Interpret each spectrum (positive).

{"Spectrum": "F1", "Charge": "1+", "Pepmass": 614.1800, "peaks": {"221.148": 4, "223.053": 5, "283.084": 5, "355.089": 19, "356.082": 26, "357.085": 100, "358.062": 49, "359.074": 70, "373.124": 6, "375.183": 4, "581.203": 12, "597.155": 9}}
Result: Ranked ion formulas (unconfirmed): C29H32N3O10S+, score 0.12. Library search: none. Retention time: 20.3 min.

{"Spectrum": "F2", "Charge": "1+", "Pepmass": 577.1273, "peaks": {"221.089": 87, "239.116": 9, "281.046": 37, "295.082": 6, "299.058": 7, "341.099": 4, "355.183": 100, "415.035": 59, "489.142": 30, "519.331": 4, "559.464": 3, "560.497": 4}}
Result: Likely siloxane background ion. A better scan would help confirm this. Retention time: 20.3 min.

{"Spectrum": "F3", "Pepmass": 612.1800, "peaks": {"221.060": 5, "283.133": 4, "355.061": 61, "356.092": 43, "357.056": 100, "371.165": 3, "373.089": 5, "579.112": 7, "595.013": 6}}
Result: Likely siloxane background ion. A better scan would help confirm this. Retention time: 20.4 min.

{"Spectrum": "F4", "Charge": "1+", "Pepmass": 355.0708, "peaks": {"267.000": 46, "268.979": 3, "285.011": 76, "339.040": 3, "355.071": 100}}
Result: Likely siloxane background ion. Retention time: 20.5 min.

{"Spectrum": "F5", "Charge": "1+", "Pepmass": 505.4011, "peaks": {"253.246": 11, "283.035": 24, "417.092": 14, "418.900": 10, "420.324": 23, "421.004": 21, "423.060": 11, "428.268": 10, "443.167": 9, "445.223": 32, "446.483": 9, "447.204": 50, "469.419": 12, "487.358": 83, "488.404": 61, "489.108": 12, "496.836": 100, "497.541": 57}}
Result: Tentative composition C30H53N2O4+. A better scan would help confirm this. Retention time: 20.6 min.

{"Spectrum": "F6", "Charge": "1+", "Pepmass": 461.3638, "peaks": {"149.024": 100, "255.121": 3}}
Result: Ion C29H49O4+, likely [M+H]+ of C29H48O4; structure open. Likely class: Benzene and substituted derivatives. Retention time: 20.6 min.
Ranked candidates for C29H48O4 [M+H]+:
- 1-O-decyl 2-O-undecyl benzene-1,2-dicarboxylate, CCCCCCCCCCCOC(=O)c1ccccc1C(=O)OCCCCCCCCCC (0.16)
- 2-henicosoxycarbonylbenzoic acid, CCCCCCCCCCCCCCCCCCCCCOC(=O)c1ccccc1C(=O)O (0.10)
- 2-O-heptan-2-yl 1-O-tetradecyl benzene-1,2-dicarboxylate, CCCCCCCCCCCCCCOC(=O)c1ccccc1C(=O)OC(C)CCCCC (0.03)
- none of these (0.71)
Fragment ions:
- 149.024 C8H5O3+

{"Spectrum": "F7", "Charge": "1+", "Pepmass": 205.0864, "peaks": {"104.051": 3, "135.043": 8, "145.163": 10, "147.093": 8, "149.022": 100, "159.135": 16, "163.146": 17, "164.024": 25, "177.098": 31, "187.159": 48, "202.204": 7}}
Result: Composition C12H13O3+; not identified further. A better scan would help confirm this. Some main peaks are unassigned, so the spectrum may be mixed. Retention time: 20.6 min.

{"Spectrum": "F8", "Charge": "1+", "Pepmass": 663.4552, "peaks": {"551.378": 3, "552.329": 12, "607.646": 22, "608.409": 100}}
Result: Tentative composition C42H64O4P+. A better scan would help confirm this. Retention time: 21.1 min.

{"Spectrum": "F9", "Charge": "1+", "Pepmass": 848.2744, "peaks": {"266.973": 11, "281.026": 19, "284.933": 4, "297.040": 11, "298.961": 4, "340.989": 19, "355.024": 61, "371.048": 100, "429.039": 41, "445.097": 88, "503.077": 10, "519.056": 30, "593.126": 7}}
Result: Likely siloxane background ion. A better scan would help confirm this. Retention time: 21.1 min.

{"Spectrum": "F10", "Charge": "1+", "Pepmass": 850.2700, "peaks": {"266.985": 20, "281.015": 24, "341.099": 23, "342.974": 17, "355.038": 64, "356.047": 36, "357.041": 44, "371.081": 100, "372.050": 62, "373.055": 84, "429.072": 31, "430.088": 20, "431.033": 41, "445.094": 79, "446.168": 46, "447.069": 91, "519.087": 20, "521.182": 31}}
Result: Likely siloxane background ion. A better scan would help confirm this. Retention time: 21.1 min.

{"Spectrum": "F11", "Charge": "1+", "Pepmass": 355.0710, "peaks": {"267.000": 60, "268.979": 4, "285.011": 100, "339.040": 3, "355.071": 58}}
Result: Likely siloxane background ion. Retention time: 21.4 min.

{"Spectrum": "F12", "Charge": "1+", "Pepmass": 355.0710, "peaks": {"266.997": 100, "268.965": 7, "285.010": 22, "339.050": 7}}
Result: Likely siloxane background ion. A better scan would help confirm this. Retention time: 21.4 min.

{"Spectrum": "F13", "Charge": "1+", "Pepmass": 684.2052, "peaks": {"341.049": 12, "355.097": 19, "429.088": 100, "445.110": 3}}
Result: Likely siloxane background ion. Retention time: 21.5 min.

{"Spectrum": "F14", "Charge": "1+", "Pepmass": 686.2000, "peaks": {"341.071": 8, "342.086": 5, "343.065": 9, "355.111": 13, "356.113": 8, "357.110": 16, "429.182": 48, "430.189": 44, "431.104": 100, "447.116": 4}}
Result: Likely siloxane background ion. A better scan would help confirm this. Retention time: 21.5 min.

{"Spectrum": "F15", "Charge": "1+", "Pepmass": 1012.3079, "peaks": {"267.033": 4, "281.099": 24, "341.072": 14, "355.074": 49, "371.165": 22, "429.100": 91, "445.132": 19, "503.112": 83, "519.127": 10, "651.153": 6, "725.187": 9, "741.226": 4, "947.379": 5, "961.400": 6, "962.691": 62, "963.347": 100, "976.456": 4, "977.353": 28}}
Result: Likely siloxane background ion. A better scan would help confirm this. Retention time: 21.5 min.

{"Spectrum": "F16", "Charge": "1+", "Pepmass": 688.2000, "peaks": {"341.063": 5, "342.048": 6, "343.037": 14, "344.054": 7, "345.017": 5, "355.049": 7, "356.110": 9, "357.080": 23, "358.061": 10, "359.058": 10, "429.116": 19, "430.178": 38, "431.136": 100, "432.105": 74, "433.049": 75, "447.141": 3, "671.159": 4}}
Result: Ranked ion formulas (unconfirmed): C29H39NO16P+, score 0.08. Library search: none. Retention time: 21.5 min.

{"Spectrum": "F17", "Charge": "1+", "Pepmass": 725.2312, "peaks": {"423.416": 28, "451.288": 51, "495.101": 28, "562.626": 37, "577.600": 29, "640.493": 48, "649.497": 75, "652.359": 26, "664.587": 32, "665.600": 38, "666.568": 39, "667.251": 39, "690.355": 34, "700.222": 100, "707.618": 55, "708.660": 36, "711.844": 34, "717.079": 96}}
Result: Tentative composition C33H41O18+. A better scan would help confirm this. Retention time: 21.6 min.

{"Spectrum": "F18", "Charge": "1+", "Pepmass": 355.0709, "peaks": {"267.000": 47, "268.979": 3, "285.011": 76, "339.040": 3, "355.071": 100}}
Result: Likely siloxane background ion. Retention time: 21.6 min.

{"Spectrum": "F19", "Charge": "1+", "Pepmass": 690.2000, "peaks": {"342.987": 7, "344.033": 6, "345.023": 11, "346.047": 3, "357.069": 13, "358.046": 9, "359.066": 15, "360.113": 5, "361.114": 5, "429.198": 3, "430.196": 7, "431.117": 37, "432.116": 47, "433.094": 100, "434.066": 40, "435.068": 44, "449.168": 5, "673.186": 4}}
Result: Ranked ion formulas (unconfirmed): C32H36NO16+, score 0.19. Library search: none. Retention time: 21.6 min.

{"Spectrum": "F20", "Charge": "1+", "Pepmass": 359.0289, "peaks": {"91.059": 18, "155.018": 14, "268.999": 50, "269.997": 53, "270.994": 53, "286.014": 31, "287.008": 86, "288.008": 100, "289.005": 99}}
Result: Ranked ion formulas (unconfirmed): C9H16N2O9PS+, score 0.12. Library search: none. Retention time: 21.6 min.

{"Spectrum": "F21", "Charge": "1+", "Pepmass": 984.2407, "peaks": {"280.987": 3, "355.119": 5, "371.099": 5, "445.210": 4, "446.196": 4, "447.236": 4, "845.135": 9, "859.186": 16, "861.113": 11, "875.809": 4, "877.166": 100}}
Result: Likely siloxane background ion. A better scan would help confirm this. Retention time: 21.9 min.

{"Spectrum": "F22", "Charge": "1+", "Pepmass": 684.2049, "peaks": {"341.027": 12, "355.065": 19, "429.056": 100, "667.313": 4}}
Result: Likely siloxane background ion. A better scan would help confirm this. Retention time: 22.0 min.

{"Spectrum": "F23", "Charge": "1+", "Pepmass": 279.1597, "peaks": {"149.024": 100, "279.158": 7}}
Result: Ion C16H23O4+, likely [M+H]+ of C16H22O4; structure open. Likely class: Benzene and substituted derivatives. Retention time: 22.0 min.
Ranked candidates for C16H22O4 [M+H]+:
- Dibutyl phthalate, CCCCOC(=O)c1ccccc1C(=O)OCCCC (0.26)
- Diisobutyl phthalate, CC(C)COC(=O)c1ccccc1C(=O)OCC(C)C (0.05)
- Octyl hydrogen phthalate, CCCCCCCCOC(=O)c1ccccc1C(=O)O (0.05)
- none of these (0.64)
Fragment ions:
- 149.024 C8H5O3+
- 279.158 C16H23O4+ precursor

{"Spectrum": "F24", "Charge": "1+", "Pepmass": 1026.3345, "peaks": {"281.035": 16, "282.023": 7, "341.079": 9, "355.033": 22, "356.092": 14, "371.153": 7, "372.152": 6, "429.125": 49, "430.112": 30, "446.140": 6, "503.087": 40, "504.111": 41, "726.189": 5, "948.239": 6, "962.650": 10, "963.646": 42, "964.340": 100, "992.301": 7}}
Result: Likely siloxane background ion. A better scan would help confirm this. Retention time: 22.0 min.

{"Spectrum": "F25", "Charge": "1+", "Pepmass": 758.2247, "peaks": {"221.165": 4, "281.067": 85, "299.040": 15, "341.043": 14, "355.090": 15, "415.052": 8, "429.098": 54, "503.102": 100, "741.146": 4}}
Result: Likely siloxane background ion. A better scan would help confirm this. Retention time: 22.6 min.

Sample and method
Instrument: LTQ Velos ETD
Run details: run type: blank; method: lipidomics LC-MS/MS positive mode
Project: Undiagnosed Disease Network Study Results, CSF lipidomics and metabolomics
